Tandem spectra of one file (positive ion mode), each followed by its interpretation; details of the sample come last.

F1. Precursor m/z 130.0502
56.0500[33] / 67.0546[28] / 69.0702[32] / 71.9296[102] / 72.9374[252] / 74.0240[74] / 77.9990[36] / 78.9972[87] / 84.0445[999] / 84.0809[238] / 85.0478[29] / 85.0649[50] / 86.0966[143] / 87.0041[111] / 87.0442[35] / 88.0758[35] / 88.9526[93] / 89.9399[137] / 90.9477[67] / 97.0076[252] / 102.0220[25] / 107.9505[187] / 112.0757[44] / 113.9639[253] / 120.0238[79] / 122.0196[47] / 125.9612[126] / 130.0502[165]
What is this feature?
Ion C5H8NO3+, likely [M+H]+ of C5H7NO3; structure open. Much of the strong signal is not assigned to this ion. Retention 0.1 min.

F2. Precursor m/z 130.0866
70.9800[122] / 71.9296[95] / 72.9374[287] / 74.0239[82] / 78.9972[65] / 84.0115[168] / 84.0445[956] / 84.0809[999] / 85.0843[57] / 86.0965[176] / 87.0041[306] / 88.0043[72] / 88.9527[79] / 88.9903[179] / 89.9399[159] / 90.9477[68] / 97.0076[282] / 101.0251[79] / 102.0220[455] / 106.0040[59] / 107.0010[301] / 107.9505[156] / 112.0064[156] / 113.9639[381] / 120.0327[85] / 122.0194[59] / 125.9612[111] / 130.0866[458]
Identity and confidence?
Ion C6H12NO2+, likely [M+H]+ of C6H11NO2; structure open. Retention 0.2 min.

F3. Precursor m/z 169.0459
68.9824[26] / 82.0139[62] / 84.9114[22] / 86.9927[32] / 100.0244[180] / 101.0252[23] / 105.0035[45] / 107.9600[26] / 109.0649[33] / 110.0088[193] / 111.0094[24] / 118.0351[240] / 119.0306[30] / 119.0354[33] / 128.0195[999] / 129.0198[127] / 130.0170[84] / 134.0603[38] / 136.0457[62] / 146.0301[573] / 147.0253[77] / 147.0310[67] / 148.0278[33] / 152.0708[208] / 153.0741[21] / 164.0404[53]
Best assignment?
Probably not a sample metabolite as such: magnesium adduct ion, MgC5H9N2O3+. A better scan would help confirm this. Confidence 0.91. Retention 0.2 min.

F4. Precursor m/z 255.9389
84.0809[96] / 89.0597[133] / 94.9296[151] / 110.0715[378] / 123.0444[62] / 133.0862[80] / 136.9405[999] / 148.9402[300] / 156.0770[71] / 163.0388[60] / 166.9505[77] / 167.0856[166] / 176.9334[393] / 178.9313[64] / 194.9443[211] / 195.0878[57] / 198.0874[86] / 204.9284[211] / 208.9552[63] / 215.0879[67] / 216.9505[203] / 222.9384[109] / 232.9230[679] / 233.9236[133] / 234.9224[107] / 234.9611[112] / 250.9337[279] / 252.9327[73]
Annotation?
Reads as inorganic or metal-containing ion. Confidence 0.80. Retention 0.2 min.

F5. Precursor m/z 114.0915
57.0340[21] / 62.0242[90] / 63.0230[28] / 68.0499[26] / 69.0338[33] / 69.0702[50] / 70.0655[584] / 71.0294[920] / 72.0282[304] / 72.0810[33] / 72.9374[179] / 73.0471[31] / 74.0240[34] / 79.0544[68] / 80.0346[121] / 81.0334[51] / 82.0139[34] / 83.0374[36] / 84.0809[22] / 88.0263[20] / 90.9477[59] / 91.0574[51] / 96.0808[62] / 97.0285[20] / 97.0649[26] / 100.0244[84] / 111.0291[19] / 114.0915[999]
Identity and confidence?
Ion C6H12NO+, likely [M+H]+ of C6H11NO; structure open. Retention 0.2 min.

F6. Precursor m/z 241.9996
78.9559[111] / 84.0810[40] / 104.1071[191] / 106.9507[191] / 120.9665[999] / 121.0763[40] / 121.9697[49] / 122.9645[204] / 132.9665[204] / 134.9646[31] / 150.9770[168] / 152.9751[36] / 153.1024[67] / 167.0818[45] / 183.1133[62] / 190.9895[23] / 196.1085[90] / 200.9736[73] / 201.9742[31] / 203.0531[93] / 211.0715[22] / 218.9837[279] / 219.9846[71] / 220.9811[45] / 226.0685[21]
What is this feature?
Reads as inorganic or metal-containing ion. Confidence 0.80. Retention 0.2 min.

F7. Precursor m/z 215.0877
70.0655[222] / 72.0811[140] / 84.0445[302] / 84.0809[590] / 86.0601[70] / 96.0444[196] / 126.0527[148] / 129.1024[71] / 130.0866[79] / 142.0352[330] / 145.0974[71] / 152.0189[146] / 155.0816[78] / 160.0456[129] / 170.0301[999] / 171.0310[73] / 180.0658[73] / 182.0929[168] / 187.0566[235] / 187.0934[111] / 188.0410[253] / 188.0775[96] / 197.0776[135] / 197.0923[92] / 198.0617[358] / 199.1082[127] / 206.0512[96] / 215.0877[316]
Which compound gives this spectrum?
Neutral losses: NH3 to 198.0617, H2O to 197.0776, C2H4 to 187.0566, C2H7N to 170.0301. Fragments with one fitting formula: 145.0974 C6H13N2O2+. Formula: undetermined. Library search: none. Retention 0.2 min.

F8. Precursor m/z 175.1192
60.0561[289] / 60.0812[53] <C3H10N+> / 70.0655[944] <C4H8N+> / 71.0494[35] / 71.0688[34] / 72.0810[25] / 84.0445[23] / 86.0601[22] / 87.0442[21] / 97.0761[24] / 98.0601[24] / 112.0759[30] / 112.0871[30] / 113.0711[606] <C5H9N2O+> / 114.0552[118] <C5H8NO2+> / 115.0868[396] <C5H11N2O+> / 116.0708[409] <C5H10NO2+ (piece *CCCC(N)C(=O)O)> / 117.0548[35] / 130.0978[107] <C5H12N3O+> / 132.0213[30] / 141.0662[33] / 157.1084[20] / 158.0814[61] / 158.0924[81] <C6H12N3O2+> / 159.0765[999] / 160.0798[34] / 175.1192[312] <C6H15N4O2+ (precursor)>
Identity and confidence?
Likely Arginine, NC(N)=NCCCC(N)C(=O)O (C6H14N4O2, [M+H]+). Confidence 0.87. Retention 0.2 min.
Ranked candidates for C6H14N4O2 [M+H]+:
87% Arginine, NC(N)=NCCCC(N)C(=O)O
13% something else

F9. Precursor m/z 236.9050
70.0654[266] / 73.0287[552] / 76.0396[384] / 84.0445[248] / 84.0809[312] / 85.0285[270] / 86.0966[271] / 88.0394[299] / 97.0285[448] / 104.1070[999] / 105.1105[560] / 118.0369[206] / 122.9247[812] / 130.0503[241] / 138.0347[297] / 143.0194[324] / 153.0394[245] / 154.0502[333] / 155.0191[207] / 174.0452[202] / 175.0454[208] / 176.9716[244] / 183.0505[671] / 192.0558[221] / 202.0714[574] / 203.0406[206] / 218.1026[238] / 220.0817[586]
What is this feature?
Formula: undetermined. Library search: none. Retention 0.2 min.

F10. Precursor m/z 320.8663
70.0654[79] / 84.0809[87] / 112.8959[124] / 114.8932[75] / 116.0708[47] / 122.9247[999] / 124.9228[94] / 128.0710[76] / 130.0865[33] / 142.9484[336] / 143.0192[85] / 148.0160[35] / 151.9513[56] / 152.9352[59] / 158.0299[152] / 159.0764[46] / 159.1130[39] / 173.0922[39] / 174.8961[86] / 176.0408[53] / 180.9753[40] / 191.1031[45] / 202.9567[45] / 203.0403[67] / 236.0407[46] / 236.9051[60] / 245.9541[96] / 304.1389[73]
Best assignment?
Fragments with one fitting formula: 84.0809 C5H10N+, 70.0654 C4H8N+. Formula: undetermined. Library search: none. Retention 0.2 min.

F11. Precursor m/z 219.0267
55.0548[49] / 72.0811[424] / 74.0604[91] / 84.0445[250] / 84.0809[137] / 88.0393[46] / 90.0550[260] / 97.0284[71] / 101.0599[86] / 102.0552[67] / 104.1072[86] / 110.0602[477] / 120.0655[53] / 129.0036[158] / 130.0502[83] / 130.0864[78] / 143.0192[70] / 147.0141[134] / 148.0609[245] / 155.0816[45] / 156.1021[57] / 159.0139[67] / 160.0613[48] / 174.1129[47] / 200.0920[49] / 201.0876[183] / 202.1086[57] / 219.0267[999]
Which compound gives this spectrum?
Fragments with one fitting formula: 130.0502 C5H8NO3+, 102.0552 C4H8NO2+, 97.0284 C5H5O2+, 90.0550 C3H8NO2+, 88.0393 C3H6NO2+, 84.0445 C4H6NO+, 74.0604 C3H8NO+. Commonly read as 84.0445 (glutamate or glutamine fragment), though other structures fit. Formula: undetermined. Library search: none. Retention 0.3 min.

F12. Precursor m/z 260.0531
70.0654[359] <C4H8N+> / 72.0811[183] <C4H10N+> / 80.9480[155] / 84.0445[252] <C4H6NO+> / 84.0809[762] <C5H10N+> / 85.0285[330] <C4H5O2+> / 86.0601[158] <C4H8NO+> / 86.0965[188] <C5H12N+> / 88.0394[210] <C3H6NO2+> / 97.0286[180] <C5H5O2+> / 98.9843[746] <H4O4P+> / 108.0445[138] <C6H6NO+> / 109.0286[223] <C6H5O2+> / 112.0508[244] / 116.0707[136] <C5H10NO2+> / 126.0552[130] <C6H8NO2+> / 127.0393[221] <C6H7O3+> / 129.1025[404] / 130.0865[437] <C6H12NO2+> / 130.0979[209] / 132.1023[569] / 146.0926[419] / 147.1129[300] / 200.1036[170] / 216.1230[195] / 242.1135[264] / 244.1183[225] / 260.0532[999] <C6H15NO8P+ (precursor)>
What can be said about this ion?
Best ion formula, uncertain: C6H15NO8P+. The call may need more than this one scan. Confidence 0.69. Retention 0.3 min.
Ranked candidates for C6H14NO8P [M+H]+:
46% glycero-3-phosphoserine, NC(COP(=O)(O)OCC(O)CO)C(=O)O
54% something else

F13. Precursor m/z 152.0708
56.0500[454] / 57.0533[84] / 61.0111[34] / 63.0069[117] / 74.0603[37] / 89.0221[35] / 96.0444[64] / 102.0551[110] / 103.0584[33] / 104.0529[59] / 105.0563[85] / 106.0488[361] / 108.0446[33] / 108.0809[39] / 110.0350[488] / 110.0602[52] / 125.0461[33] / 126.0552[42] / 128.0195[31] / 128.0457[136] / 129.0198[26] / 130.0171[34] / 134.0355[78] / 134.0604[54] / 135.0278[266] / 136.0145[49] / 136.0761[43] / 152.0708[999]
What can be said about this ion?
The ion is C8H10NO2+. Retention 0.3 min.

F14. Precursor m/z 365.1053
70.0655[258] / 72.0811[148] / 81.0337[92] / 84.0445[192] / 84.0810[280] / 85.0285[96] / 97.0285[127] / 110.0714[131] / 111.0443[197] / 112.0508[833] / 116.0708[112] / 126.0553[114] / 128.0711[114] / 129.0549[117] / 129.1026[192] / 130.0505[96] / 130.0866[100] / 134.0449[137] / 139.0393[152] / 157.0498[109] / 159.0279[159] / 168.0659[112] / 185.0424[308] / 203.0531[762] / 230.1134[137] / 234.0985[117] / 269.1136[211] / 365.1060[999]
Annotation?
Neutral losses: C6H10O5 to 203.0531, C6H12O6 to 185.0424. Fragments with one fitting formula: 168.0659 C8H10NO3+, 157.0498 C7H9O4+, 139.0393 C7H7O3+, 130.0866 C6H12NO2+, 130.0505 C5H8NO3+, 129.1026 C6H13N2O+, 129.0549 C6H9O3+, 128.0711 C6H10NO2+, 126.0553 C6H8NO2+, 116.0708 C5H10NO2+, 112.0508 C4H6N3O+, 111.0443 C6H7O2+, 110.0714 C5H8N3+, 97.0285 C5H5O2+, 85.0285 C4H5O2+, 84.0810 C5H10N+, 84.0445 C4H6NO+, 81.0337 C5H5O+, 72.0811 C4H10N+, 70.0655 C4H8N+. Commonly read as 110.0714 (histidine immonium), 84.0810 (lysine or pipecolate immonium), 84.0445 (glutamate or glutamine fragment), though other structures fit. Formula: undetermined. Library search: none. Retention 0.3 min.

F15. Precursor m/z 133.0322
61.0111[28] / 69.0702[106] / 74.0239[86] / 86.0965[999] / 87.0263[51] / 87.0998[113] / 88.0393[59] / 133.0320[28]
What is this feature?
Fragments with one fitting formula: 69.0702 C5H9+. Formula: undetermined. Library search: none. Retention 0.3 min.

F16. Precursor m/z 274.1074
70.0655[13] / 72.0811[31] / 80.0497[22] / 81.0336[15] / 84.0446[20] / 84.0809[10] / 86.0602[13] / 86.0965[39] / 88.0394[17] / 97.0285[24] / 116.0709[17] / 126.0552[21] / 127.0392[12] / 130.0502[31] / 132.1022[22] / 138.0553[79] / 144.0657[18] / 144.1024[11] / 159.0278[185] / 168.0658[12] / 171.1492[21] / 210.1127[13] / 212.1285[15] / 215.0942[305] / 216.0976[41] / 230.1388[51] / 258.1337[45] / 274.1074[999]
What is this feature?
Fragments with one fitting formula: 138.0553 C7H8NO2+, 132.1022 C6H14NO2+, 130.0502 C5H8NO3+, 126.0552 C6H8NO2+, 116.0709 C5H10NO2+, 97.0285 C5H5O2+, 88.0394 C3H6NO2+, 86.0965 C5H12N+, 84.0446 C4H6NO+, 80.0497 C5H6N+, 72.0811 C4H10N+. Formula: undetermined. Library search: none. Retention 0.4 min.

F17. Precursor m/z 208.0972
55.0547[120] <C4H7+> / 59.0496[24] <C3H7O+> / 71.0494[27] <C4H7O+> / 83.0493[55] <C5H7O+> / 87.0441[37] <C4H7O2+> / 96.0444[27] <C5H6NO+> / 101.0598[232] <C5H9O2+> / 109.0762[293] / 110.0602[50] <C6H8NO+> / 114.0665[69] / 114.0916[23] / 124.0396[52] <C6H6NO2+> / 137.1078[30] / 139.0506[37] / 150.0549[26] <C8H8NO2+> / 155.0704[23] <C8H11O3+> / 162.0913[90] <C10H12NO+> / 163.1059[24] / 164.0706[29] <C9H10NO2+> / 164.1071[40] <C10H14NO+> / 177.0550[24] <C10H9O3+> / 181.0974[23] / 184.9697[26] / 190.0867[80] <C11H12NO2+> / 191.0819[72] / 192.0658[33] <C10H10NO3+> / 192.1022[51] / 208.0972[999] <C11H14NO3+ (precursor)>
Which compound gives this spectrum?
The ion is C11H14NO3+. Confidence 0.98. Retention 0.4 min.

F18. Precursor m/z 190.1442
55.0547[78] <C4H7+> / 72.0811[169] <C4H10N+> / 82.0653[43] <C5H8N+> / 84.0445[222] <C4H6NO+> / 84.0809[51] <C5H10N+> / 86.0602[54] <C4H8NO+> / 86.0965[476] <C5H12N+> / 87.0999[70] / 88.0393[56] <C3H6NO2+> / 90.0914[83] <C4H12NO+> / 95.0492[50] <C6H7O+> / 100.0757[84] <C5H10NO+> / 101.0598[262] <C5H9O2+> / 102.0551[139] <C4H8NO2+> / 112.0758[60] <C6H10NO+> / 126.1280[41] <C8H16N+> / 128.9511[40] / 130.0502[803] / 130.0865[45] <C6H12NO2+> / 131.0535[59] / 134.0450[42] / 144.1021[128] <C7H14NO2+> / 144.1385[159] <C8H18NO+> / 148.0606[115] / 154.1228[212] <C9H16NO+> / 172.0607[41] / 172.1333[190] <C9H18NO2+> / 190.1441[999] <C9H20NO3+ (precursor)>
Identity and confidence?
Ion C9H20NO3+, likely [M+H]+ of C9H19NO3; structure open. Confidence 0.92. Retention 0.4 min.
Ranked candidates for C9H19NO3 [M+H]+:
8% CC(O)C(C)NCCCCC(=O)O (in silico)
7% 5-(4-hydroxybutylamino)pentanoic acid, O=C(O)CCCCNCCCCO
85% something else

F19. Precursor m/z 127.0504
54.0343[10] <C3H4N+> / 55.0547[13] <C4H7+> / 56.0500[13] <C3H6N+> / 56.9652[10] / 69.0338[17] <C4H5O+> / 71.0495[12] <C4H7O+> / 81.0337[24] / 81.0449[13] <C4H5N2+> / 81.0701[13] / 82.0653[50] / 83.0493[18] / 84.0445[76] <C4H6NO+> / 84.9598[122] / 86.0601[17] / 86.9927[13] / 98.9842[21] / 99.0441[14] / 100.0244[30] / 100.0758[22] / 102.9703[17] / 105.0034[21] / 108.0445[18] / 109.0286[29] / 109.0398[65] <C5H5N2O+> / 110.0238[245] <C5H4NO2+> / 110.0602[20] / 111.0271[15] / 127.0504[999] <C5H7N2O2+ (precursor)>
What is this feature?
Likely Thymine, Cc1cnc(O)nc1O (C5H6N2O2, [M+H]+). Likely class: Diazines. Confidence 0.85. Retention 0.4 min.
Ranked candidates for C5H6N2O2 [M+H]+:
85% Thymine, Cc1cnc(O)nc1O
15% something else

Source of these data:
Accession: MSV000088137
